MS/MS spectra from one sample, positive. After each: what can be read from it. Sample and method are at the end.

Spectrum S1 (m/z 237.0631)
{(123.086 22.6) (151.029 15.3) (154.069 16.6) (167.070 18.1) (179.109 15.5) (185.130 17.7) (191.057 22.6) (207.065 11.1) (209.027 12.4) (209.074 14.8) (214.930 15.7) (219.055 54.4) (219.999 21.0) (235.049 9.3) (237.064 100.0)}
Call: Best ion formula, uncertain: C14H9N2O2+. This scan alone may not settle the call. tR 2.0 min.

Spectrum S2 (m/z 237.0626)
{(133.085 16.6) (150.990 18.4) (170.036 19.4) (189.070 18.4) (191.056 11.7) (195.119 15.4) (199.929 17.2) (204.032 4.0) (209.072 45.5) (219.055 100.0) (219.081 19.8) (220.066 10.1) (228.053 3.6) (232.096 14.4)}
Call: Likely metal adduct ion. This scan alone may not settle the call. tR 1.9 min.

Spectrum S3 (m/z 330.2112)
{(101.058 2.3) (102.062 2.7) (133.087 11.4)(C6H13O3+) (145.088 3.2) (146.905 1.3) (151.092 3.0) (163.084 2.2) (189.106 2.3) (197.030 2.9) (207.122 8.4) (225.140 2.6) (249.036 3.0) (251.147 2.0) (254.064 1.7) (269.165 2.4) (303.193 3.2) (311.997 3.1) (312.055 2.4) (312.928 2.0) (313.184 100.0)(C13H29O8+ (loss of NH3)) (313.863 4.5) (314.189 21.8) (315.175 2.9) (316.225 2.3) (317.365 1.1) (322.120 2.4) (328.188 2.4)}
Call: Best ion formula, uncertain: C13H32NO8+. This ion alone may not settle the call. tR 1.9 min.

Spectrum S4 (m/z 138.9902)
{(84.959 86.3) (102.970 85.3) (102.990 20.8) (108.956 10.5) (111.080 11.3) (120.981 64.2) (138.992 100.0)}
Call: Probably not a sample metabolite as such: calcium adduct ion, CaCH7O5+. tR 2.0 min.

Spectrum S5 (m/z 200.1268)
{(95.088 15.6) (112.109 8.2) (154.122 100.0)(C9H16NO+ (loss of CH2O2)) (156.971 8.1) (168.089 4.6) (181.988 8.2) (182.117 7.6)(C10H16NO2+ (loss of H2O)) (194.992 13.8) (200.127 60.8)(C10H18NO3+ (precursor))}
Call: Ion C10H18NO3+, likely [M+H]+ of C10H17NO3; structure open. This scan alone may not settle the call. tR 2.1 min.
Ranked candidates for C10H17NO3 [M+H]+: 4-(acetamidomethyl)cyclohexane-1-carboxylic acid, CC(=O)NCC1CCC(C(=O)O)CC1, p=0.25; 1-acetamido-4-methylcyclohexane-1-carboxylic acid, CC(=O)NC1(C(=O)O)CCC(C)CC1, p=0.06; 2-acetamido-2-cyclohexylacetic acid, CC(=O)NC(C(=O)O)C1CCCCC1, p=0.05; other, p=0.64

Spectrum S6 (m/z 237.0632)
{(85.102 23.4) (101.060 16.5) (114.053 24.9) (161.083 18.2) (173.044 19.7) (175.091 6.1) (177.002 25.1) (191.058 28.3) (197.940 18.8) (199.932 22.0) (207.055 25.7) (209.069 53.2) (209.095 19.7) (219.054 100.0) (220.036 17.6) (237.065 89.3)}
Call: Best ion formula, uncertain: C14H9N2O2+. This scan alone may not settle the call. tR 2.0 min.

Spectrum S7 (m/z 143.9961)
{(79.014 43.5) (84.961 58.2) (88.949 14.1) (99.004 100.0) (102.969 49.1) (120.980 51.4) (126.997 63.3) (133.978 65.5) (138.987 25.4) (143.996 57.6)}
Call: Probably not a sample metabolite as such: iron adduct ion, FeC3H8N2O+. tR 1.9 min.

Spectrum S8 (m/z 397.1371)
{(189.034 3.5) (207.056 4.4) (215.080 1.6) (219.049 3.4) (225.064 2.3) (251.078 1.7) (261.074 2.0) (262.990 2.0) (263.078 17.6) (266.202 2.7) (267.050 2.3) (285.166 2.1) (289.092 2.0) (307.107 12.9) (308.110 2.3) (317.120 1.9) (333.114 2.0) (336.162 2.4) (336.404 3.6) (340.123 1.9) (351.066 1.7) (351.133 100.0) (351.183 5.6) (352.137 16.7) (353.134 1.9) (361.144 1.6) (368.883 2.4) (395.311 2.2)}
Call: Losses from the precursor: CH2O2 to 351.133. Formula candidates: C16H21N4O8+, score 0.11. tR 1.9 min.

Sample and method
Species: Homo sapiens
Acquired on: maXis
Study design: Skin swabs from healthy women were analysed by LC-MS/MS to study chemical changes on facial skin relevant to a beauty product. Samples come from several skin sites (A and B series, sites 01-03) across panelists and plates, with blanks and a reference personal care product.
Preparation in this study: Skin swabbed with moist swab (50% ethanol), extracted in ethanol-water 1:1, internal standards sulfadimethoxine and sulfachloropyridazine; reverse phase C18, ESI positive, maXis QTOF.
This injection: method: C18 reverse phase, ESI positive, maXis; clinical group: healthy; material: facial skin swab; extract: ethanol-water 1:1
Project: Shiseido skin samples
